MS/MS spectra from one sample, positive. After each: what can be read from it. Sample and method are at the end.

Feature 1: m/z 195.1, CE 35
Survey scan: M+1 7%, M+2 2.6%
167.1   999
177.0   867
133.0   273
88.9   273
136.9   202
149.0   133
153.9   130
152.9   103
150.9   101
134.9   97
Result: Tentative composition C8H11N4O2+. The call may need more than this one scan. It comes off at 16.4 min.

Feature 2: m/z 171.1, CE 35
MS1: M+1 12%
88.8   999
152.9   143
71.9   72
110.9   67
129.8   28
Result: Tentative composition C9H19N2O+. The call may need more than this one scan. It comes off at 16.4 min.

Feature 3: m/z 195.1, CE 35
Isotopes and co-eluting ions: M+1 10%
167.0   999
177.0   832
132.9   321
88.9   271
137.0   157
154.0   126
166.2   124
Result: Tentative composition C8H11N4O2+. The call may need more than this one scan. It comes off at 16.5 min.

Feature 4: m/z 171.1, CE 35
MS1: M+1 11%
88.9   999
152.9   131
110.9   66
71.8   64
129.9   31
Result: Tentative composition C9H19N2O+. The call may need more than this one scan. It comes off at 16.4 min.

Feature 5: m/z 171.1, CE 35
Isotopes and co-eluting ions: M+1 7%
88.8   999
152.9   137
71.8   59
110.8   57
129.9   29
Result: Tentative composition C9H19N2O+. The call may need more than this one scan. It comes off at 16.3 min.

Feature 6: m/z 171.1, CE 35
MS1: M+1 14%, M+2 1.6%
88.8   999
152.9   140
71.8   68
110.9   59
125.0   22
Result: Tentative composition C9H19N2O+. The call may need more than this one scan. It comes off at 16.3 min.

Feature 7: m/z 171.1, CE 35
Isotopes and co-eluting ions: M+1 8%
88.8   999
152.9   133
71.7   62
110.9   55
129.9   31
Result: Tentative composition C9H19N2O+. The call may need more than this one scan. It comes off at 16.3 min.

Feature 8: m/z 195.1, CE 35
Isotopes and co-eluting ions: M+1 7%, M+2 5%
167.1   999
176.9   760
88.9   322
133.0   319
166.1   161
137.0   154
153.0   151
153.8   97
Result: Tentative composition C8H11N4O2+. The call may need more than this one scan. It comes off at 15.9 min.

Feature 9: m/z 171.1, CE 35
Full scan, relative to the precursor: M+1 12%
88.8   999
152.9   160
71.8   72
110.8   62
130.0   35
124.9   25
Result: Tentative composition C9H19N2O+. The call may need more than this one scan. It comes off at 16.5 min.

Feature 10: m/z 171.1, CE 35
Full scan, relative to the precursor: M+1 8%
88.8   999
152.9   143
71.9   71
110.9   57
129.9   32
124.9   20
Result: Tentative composition C9H19N2O+. The call may need more than this one scan. It comes off at 16.8 min.

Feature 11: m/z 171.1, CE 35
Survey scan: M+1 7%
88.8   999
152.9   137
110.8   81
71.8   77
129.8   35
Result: Tentative composition C9H19N2O+. The call may need more than this one scan. It comes off at 16.2 min.

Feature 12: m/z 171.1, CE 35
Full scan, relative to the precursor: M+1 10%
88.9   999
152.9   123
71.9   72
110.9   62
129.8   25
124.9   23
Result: Tentative composition C9H19N2O+. The call may need more than this one scan. It comes off at 16.1 min.

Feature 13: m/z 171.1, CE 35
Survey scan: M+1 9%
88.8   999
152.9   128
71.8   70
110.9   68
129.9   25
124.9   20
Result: Tentative composition C9H19N2O+. The call may need more than this one scan. It comes off at 16.2 min.

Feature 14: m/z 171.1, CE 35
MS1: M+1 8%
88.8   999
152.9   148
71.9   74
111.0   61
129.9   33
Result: Tentative composition C9H19N2O+. The call may need more than this one scan. It comes off at 16.5 min.

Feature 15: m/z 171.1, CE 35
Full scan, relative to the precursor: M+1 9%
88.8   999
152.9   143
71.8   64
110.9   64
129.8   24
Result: Tentative composition C9H19N2O+. The call may need more than this one scan. It comes off at 16.1 min.

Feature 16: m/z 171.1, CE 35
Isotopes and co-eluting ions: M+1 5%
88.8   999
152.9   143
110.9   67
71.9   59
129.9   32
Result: Tentative composition C9H19N2O+. The call may need more than this one scan. It comes off at 16.4 min.

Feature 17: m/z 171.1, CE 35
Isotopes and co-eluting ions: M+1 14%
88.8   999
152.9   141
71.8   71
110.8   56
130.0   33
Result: Tentative composition C9H19N2O+. The call may need more than this one scan. It comes off at 16.8 min.

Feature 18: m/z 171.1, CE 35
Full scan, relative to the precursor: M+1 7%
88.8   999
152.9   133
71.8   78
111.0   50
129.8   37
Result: Tentative composition C9H19N2O+. The call may need more than this one scan. It comes off at 16.0 min.

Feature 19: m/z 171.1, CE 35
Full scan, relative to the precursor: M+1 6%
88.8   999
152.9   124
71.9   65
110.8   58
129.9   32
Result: Tentative composition C9H19N2O+. The call may need more than this one scan. It comes off at 16.8 min.

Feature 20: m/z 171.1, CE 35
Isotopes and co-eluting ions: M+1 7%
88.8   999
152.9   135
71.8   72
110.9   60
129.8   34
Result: Tentative composition C9H19N2O+. The call may need more than this one scan. It comes off at 16.0 min.

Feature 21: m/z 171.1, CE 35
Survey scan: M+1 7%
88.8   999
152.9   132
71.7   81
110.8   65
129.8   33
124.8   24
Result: Tentative composition C9H19N2O+. The call may need more than this one scan. It comes off at 16.1 min.

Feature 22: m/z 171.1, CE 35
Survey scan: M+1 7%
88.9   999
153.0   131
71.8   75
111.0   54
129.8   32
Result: Tentative composition C9H19N2O+. The call may need more than this one scan. It comes off at 16.0 min.

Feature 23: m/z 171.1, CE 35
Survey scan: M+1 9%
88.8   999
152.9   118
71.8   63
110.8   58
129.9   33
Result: Tentative composition C9H19N2O+. The call may need more than this one scan. It comes off at 16.1 min.

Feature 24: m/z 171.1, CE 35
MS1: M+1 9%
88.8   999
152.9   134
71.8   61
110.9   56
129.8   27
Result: Tentative composition C9H19N2O+. The call may need more than this one scan. It comes off at 16.2 min.

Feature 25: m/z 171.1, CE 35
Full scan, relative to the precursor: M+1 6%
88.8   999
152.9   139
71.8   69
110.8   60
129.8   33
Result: Tentative composition C9H19N2O+. The call may need more than this one scan. It comes off at 16.4 min.

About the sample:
Study organism: Solanum lycopersicum
Instrument: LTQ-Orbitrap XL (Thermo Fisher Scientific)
This injection: dev stage: stage 2 fruit; isolate: KTP001; organism: Solanum lycopersicum
Data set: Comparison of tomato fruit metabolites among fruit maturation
